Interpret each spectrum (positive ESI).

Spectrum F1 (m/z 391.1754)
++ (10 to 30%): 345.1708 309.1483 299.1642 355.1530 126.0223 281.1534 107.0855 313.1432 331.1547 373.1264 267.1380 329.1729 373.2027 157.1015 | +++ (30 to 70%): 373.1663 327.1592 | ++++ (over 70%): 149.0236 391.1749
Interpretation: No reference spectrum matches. No formula scored well. Small ions: 107.0855 C8H11+. RT = 6.2 min

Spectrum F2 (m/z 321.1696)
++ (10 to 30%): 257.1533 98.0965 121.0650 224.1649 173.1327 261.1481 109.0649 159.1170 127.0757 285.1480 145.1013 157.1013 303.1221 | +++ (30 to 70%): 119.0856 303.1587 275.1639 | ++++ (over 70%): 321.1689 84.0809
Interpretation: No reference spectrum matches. No formula scored well. Small ions: 173.1327 C13H17+, 159.1170 C12H15+, 127.0757 C7H11O2+, 121.0650 C8H9O+, 119.0856 C9H11+, 109.0649 C7H9O+, 98.0965 C6H12N+, 84.0809 C5H10N+. RT = 6.2 min

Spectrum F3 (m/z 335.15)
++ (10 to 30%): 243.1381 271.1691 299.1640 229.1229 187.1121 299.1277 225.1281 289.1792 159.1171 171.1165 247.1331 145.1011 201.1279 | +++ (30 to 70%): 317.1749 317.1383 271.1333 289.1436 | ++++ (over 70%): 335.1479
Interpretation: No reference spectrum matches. No formula scored well. Small ions: 171.1165 C13H15+, 159.1171 C12H15+. RT = 6.3 min

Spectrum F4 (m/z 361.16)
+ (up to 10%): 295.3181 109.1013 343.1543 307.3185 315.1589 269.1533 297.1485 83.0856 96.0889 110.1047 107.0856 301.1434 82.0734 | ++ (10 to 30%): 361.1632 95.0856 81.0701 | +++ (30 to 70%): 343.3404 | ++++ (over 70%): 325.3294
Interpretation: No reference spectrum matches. No formula scored well. Small ions: 109.1013 C8H13+, 95.0856 C7H11+, 81.0701 C6H9+. RT = 6.4 min

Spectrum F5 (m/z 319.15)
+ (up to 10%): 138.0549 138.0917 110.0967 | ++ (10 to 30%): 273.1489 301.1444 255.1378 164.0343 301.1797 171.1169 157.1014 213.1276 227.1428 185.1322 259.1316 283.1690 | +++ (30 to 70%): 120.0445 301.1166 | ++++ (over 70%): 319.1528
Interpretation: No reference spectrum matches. No formula scored well. Small ions: 138.0917 C8H12NO+, 138.0549 C7H8NO2+, 110.0967 C7H12N+. RT = 6.4 min

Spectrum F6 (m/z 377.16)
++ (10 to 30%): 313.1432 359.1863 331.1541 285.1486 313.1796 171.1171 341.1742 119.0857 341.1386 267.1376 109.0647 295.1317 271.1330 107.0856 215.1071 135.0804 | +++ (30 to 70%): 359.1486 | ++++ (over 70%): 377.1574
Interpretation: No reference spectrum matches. No formula scored well. Small ions: 171.1171 C13H15+, 135.0804 C9H11O+, 119.0857 C9H11+, 109.0647 C7H9O+, 107.0856 C8H11+. RT = 6.4 min

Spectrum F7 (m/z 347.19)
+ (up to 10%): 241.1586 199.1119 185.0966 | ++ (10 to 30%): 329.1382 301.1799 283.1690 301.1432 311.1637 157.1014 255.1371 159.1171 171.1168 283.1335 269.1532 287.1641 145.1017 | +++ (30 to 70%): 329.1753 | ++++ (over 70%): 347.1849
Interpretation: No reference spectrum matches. No formula scored well. Small ions: 171.1168 C13H15+, 159.1171 C12H15+. RT = 6.5 min

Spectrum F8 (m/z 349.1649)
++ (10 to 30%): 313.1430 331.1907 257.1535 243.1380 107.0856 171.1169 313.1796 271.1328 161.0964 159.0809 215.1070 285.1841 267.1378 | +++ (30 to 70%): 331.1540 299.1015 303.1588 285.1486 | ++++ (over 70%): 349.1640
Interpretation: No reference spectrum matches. No formula scored well. Small ions: 171.1169 C13H15+, 107.0856 C8H11+. RT = 6.5 min

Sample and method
Source given for the study: environmental samples
Mass spectrometer: Q Exactive
Preparation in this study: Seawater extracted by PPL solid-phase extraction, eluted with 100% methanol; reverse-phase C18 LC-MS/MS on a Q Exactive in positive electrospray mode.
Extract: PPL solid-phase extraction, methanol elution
Latitude and longitude as deposited: 34.85 N, 121.45 W
Material: seawater dissolved organic matter
Method: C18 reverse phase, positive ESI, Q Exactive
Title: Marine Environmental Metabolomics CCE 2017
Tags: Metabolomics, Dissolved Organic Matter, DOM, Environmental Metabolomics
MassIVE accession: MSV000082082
